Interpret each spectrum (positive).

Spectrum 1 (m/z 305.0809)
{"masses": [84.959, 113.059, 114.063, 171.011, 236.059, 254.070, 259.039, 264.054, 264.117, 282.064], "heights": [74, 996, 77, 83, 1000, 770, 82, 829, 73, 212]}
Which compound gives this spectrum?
Small ions: 113.059 C6H9O2+. RT = 1.6 min

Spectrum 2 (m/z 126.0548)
{"masses": [81.033, 81.070, 84.044, 84.960, 85.047, 102.970, 107.049, 109.028, 110.024, 126.055], "heights": [75, 48, 1000, 147, 31, 42, 32, 72, 54, 159], "annotation": ["C5H5O+", "", "C4H6NO+", "", "", "", "", "C6H5O2+", "C5H4NO2+", "C6H8NO2+ (precursor)"]}
What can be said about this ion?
C6H8NO2+; most likely C6H7NO2 as [M+H]+. No structure assigned. (p = 0.88). RT = 1.7 min.
Chance of each structure for C6H7NO2 [M+H]+: 1-(3-hydroxy-1H-pyrrol-2-yl)ethanone, CC(=O)c1[nH]ccc1O (0.04); CC(=O)c1cc[nH]c1O (in silico) (0.04); 1-(5-hydroxy-1H-pyrrol-2-yl)ethanone, CC(=O)c1ccc(O)[nH]1 (0.04); something else (0.88)

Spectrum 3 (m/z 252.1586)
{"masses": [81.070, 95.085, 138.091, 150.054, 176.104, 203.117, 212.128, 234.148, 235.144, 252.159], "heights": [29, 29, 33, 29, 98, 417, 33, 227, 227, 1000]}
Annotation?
Best ion formula, uncertain: C14H22NO3+. RT = 1.7 min

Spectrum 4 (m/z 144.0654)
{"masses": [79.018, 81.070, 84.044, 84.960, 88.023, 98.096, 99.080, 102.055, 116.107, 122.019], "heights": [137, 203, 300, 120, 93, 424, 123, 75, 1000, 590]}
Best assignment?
Best ion formula, uncertain: C6H10NO3+. Much of the strong signal is not assigned to this ion. RT = 1.7 min

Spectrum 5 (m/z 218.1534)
{"masses": [105.070, 116.107, 159.091, 160.075, 176.972, 177.102, 194.943, 194.982, 201.102, 218.153], "heights": [300, 27, 77, 572, 51, 42, 27, 29, 43, 1000], "annotation": ["C8H9+", "C6H14NO+", "", "C10H10NO+", "", "", "", "", "", "C14H20NO+ (precursor)"]}
What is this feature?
C14H20NO+; most likely C14H19NO as [M+H]+. No structure assigned. (p = 0.83). RT = 1.7 min

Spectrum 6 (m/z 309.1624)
{"masses": [105.037, 110.060, 136.112, 151.039, 203.154, 230.982, 245.164, 246.168, 285.976, 309.163], "heights": [46, 52, 34, 102, 61, 28, 1000, 97, 46, 77], "annotation": ["C4H9OS+", "C6H8NO+", "", "", "C13H19N2+", "", "C15H21N2O+", "", "", "C16H25N2O2S+ (precursor)"]}
What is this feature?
Best ion formula, uncertain: C16H25N2O2S+. (p = 0.51). RT = 1.8 min

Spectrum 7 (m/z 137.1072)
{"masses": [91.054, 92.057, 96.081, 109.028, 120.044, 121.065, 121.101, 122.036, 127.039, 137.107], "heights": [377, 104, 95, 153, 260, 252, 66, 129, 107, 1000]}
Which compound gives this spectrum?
Best ion formula, uncertain: C8H13N2+. The call may need more than this one scan. RT = 1.8 min

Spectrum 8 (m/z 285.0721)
{"masses": [57.070, 71.085, 110.060, 111.068, 112.076, 142.032, 144.048, 174.004, 176.019, 285.076], "heights": [65, 95, 789, 1000, 466, 378, 232, 62, 305, 157], "annotation": ["C4H9+", "C5H11+", "C6H8NO+", "", "C6H10NO+", "C6H8NOS+", "C6H10NOS+", "C6H8NOS2+", "C6H10NOS2+", ""]}
Identity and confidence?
C12H17N2O2S2+; most likely C12H16N2O2S2 as [M+H]+. No structure assigned. (p = 0.81). RT = 1.8 min.
Chance of each structure for C12H16N2O2S2 [M+H]+: Cc1nc(CS(=O)Cc2nc(C)c(C)s2)oc1C (0.14); OCC1(SSC2(CO)C=CC=CN2)C=CC=CN1 (0.05); something else (0.81)

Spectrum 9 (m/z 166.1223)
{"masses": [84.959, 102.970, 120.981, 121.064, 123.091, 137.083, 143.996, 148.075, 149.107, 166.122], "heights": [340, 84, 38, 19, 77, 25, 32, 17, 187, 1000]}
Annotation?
Best ion formula, uncertain: C10H16NO+. This ion alone may not settle the call. RT = 1.8 min

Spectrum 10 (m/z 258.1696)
{"masses": [70.065, 84.960, 137.096, 146.096, 148.112, 178.122, 179.126, 222.148, 231.065, 240.104], "heights": [462, 92, 71, 334, 88, 1000, 67, 491, 144, 99], "annotation": ["C4H8N+", "", "C9H13O+", "C10H12N+", "C10H14N+", "C11H16NO+", "", "C13H20NO2+", "", ""]}
Best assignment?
C13H24NO4+; most likely C13H23NO4 as [M+H]+. No structure assigned. (p = 0.84). RT = 1.9 min

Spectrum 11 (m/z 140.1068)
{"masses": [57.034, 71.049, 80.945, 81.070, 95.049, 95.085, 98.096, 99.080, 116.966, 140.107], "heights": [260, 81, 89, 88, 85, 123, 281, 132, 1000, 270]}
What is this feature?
Ion formula C8H14NO+; adduct and structure open. RT = 2.0 min

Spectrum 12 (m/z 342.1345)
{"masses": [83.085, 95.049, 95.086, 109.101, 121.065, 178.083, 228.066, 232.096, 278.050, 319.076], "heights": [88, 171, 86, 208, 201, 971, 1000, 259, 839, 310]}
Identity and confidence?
Small ions: 121.065 C8H9O+, 109.101 C8H13+, 95.086 C7H11+, 95.049 C6H7O+, 83.085 C6H11+. RT = 2.0 min

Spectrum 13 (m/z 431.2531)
{"masses": [112.075, 113.060, 121.028, 170.117, 208.133, 209.136, 214.107, 224.127, 271.205, 412.283], "heights": [263, 71, 65, 64, 1000, 67, 145, 249, 91, 34], "annotation": ["C6H10NO+", "C6H9O2+", "C7H5O2+", "C9H16NO2+", "C12H18NO2+", "", "C10H16NO4+", "C12H18NO3+", "C19H27O+", ""]}
Annotation?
Best ion formula, uncertain: C24H35N2O5+. (p = 0.72). RT = 2.1 min

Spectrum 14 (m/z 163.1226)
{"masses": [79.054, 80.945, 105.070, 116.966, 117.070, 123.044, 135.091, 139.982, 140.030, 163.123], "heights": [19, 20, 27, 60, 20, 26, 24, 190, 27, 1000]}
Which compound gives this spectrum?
Ion formula C10H15N2+; adduct and structure open. This ion alone may not settle the call. RT = 2.1 min

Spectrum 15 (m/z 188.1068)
{"masses": [112.075, 116.053, 128.053, 142.068, 145.088, 146.063, 146.096, 170.096, 173.083, 188.107], "heights": [93, 41, 63, 69, 22, 165, 48, 143, 60, 1000], "annotation": ["C6H10NO+", "", "", "", "C10H11N+•", "", "C10H12N+", "C12H12N+", "C11H11NO+•", "C12H14NO+ (precursor)"]}
What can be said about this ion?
C12H14NO+; most likely C12H13NO as [M+H]+. No structure assigned. A better scan would help confirm this. (p = 0.79). RT = 2.1 min

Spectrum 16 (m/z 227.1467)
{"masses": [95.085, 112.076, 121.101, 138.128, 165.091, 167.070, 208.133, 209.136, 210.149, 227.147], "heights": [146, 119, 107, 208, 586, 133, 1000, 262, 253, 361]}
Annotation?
C12H20NO3+; most likely C12H19NO3 as [M+H]+. No structure assigned. The selected precursor is its M+1 isotope peak. (p = 0.84). RT = 2.1 min

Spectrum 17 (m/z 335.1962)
{"masses": [121.028, 140.107, 153.054, 183.149, 184.152, 209.164, 223.144, 274.144, 294.062, 335.195], "heights": [44, 144, 97, 1000, 60, 243, 44, 39, 39, 318], "annotation": ["C7H5O2+", "C8H14NO+", "C8H9O3+", "C10H19N2O+", "", "C12H21N2O+", "C12H19N2O2+", "", "", "C18H27N2O4+ (precursor)"]}
What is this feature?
C18H27N2O4+; most likely C18H26N2O4 as [M+H]+. No structure assigned. (p = 0.86). RT = 2.1 min

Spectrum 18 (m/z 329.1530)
{"masses": [109.101, 114.091, 120.081, 127.021, 170.063, 198.058, 199.061, 293.131, 311.142, 312.147], "heights": [90, 120, 117, 133, 65, 989, 62, 141, 1000, 84], "annotation": ["C8H13+", "C6H12NO+", "C8H10N+", "C6H7OS+", "C8H12NOS+", "C9H12NO2S+", "", "C15H21N2O2S+", "C15H23N2O3S+", ""]}
Best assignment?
Best ion formula, uncertain: C15H25N2O4S+. (p = 0.76). RT = 2.1 min

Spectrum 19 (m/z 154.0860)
{"masses": [71.049, 72.937, 79.054, 109.028, 112.075, 113.963, 131.974, 136.075, 137.023, 154.086], "heights": [518, 417, 400, 522, 918, 1000, 643, 525, 452, 922], "annotation": ["C4H7O+", "", "C6H7+", "C6H5O2+", "C6H10NO+", "", "", "C8H10NO+", "", "C8H12NO2+ (precursor)"]}
What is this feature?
Ion formula C8H12NO2+; adduct and structure open. (p = 0.99). RT = 2.1 min.
Chance of each structure for C8H11NO2 [M+H]+: 4-Deoxypyridoxine, Cc1ncc(CO)c(C)c1O (0.47); 2,4,4a,5,7,7a-hexahydro-1H-cyclopenta[c]pyridine-3,6-dione, O=C1CC2CNC(=O)CC2C1 (0.04); something else (0.49)

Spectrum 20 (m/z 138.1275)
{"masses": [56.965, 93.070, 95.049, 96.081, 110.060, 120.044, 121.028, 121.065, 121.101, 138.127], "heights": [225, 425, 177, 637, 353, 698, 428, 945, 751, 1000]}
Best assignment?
Ion formula C9H16N+; adduct and structure open. RT = 2.2 min

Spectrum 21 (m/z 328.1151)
{"masses": [108.081, 120.081, 133.050, 161.021, 198.058, 217.047, 218.054, 245.164, 311.142, 328.115], "heights": [113, 156, 378, 172, 319, 487, 62, 89, 390, 1000], "annotation": ["C7H10N+", "C8H10N+", "C5H9O4+", "C7H6NaO3+", "", "C10H10NaO4+", "C10H11NaO4+•", "", "", "C16H19NNaO5+ (precursor)"]}
Identity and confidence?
Best ion formula, uncertain: C16H19NNaO5+. (p = 0.53). RT = 2.2 min

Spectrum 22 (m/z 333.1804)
{"masses": [110.060, 176.107, 186.091, 204.102, 205.105, 222.112, 270.042, 288.052, 293.058, 333.180], "heights": [151, 214, 134, 1000, 77, 143, 129, 160, 200, 139], "annotation": ["C6H8NO+", "C11H14NO+", "C12H12NO+", "C12H14NO2+", "", "C12H16NO3+", "", "", "", "C18H25N2O4+ (precursor)"]}
Annotation?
C18H25N2O4+; most likely C18H24N2O4 as [M+H]+. No structure assigned. (p = 0.86). RT = 2.3 min

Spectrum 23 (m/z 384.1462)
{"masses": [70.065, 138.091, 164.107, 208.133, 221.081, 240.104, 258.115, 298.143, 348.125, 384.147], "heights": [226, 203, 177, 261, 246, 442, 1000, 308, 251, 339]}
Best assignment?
Losses from the precursor: 2 H2O to 348.125. Tentative formulas, best first: C18H26NO6S+ 0.87. If right, neutral C18H25NO6S, [M+H]+. If C18H26NO6S+: assigned ions: 348.125 C18H22NO4S+, 298.143 C18H20NO3+, 258.115 C12H20NO3S+, 240.104 C12H18NO2S+, 221.081 C12H13O4+, 208.133 C12H18NO2+, 164.107 C10H14NO+, 138.091 C8H12NO+, 70.065 C4H8N+. RT = 2.3 min

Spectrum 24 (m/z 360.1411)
{"masses": [116.107, 133.050, 173.021, 205.047, 249.073, 273.031, 291.042, 319.036, 328.115, 360.141], "heights": [83, 1000, 162, 198, 97, 45, 131, 38, 101, 370], "annotation": ["C6H14NO+", "C5H9O4+", "C8H6NaO3+", "C9H10NaO4+", "C11H14NaO5+", "", "", "", "C16H19NNaO5+", "C17H23NNaO6+ (precursor)"]}
Which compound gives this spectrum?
Best ion formula, uncertain: C17H23NNaO6+. This ion alone may not settle the call. (p = 0.84). RT = 2.3 min

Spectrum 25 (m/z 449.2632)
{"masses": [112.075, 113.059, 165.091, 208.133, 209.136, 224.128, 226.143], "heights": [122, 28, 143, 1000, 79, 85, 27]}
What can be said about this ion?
Tentative formulas, best first: C24H37N2O6+ 0.72. If C24H37N2O6+: fragment formulas: 224.128 C12H18NO3+, 208.133 C12H18NO2+, 165.091 C10H13O2+, 112.075 C6H10NO+. RT = 2.4 min

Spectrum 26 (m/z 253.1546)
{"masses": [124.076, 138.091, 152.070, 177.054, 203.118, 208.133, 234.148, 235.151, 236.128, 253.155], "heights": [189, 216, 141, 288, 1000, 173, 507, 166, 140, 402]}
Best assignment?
Losses from the precursor: NH3 to 236.128, CH3NO to 208.133. Small ions: 152.070 C8H10NO2+, 138.091 C8H12NO+, 124.076 C7H10NO+. RT = 2.4 min

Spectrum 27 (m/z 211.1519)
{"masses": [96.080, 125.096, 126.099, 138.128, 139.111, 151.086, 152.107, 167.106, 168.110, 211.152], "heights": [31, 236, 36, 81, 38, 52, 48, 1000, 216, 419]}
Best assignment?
Ion formula C12H20NO2+; adduct and structure open. The selected precursor is its M+1 isotope peak. (p = 0.97). RT = 2.5 min

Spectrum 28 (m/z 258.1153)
{"masses": [136.112, 151.072, 163.072, 165.088, 168.084, 194.100, 197.063, 222.094, 240.105, 258.115], "heights": [735, 134, 122, 98, 116, 154, 106, 380, 1000, 250], "annotation": ["C9H14N+", "", "", "", "C9H14NS+", "C11H16NS+", "C10H13O2S+", "C12H16NOS+", "C12H18NO2S+", "C12H20NO3S+ (precursor)"]}
Identity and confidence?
Best ion formula, uncertain: C12H20NO3S+. (p = 0.76). RT = 2.5 min

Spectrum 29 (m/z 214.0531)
{"masses": [150.037, 151.045, 152.053, 168.011, 168.047, 172.096, 178.032, 196.042, 197.046, 214.053], "heights": [77, 26, 123, 24, 33, 146, 179, 1000, 51, 508], "annotation": ["C8H8NS+", "", "C8H10NS+", "", "", "", "C9H8NOS+", "C9H10NO2S+", "", "C9H12NO3S+ (precursor)"]}
What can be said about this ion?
C9H12NO3S+; most likely C9H11NO3S as [M+H]+. No structure assigned. (p = 0.83). RT = 2.5 min

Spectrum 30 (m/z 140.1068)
{"masses": [81.070, 94.065, 95.085, 96.081, 97.065, 98.096, 112.076, 116.966, 122.096, 140.107], "heights": [236, 481, 322, 190, 183, 432, 199, 759, 352, 1000], "annotation": ["C6H9+", "C6H8N+", "C7H11+", "C6H10N+", "C6H9O+", "C6H12N+", "C6H10NO+", "", "C8H12N+", "C8H14NO+ (precursor)"]}
What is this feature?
Ion formula C8H14NO+; adduct and structure open. (p = 1.00). RT = 2.5 min

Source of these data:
Organism: Alternaria
MS platform: Q Exactive
Extract: ethyl acetate
Method: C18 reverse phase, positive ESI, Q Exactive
Time: 3 weeks
Material: fungal culture extract
Data set: Chemical and Genetic Fungal Diversity
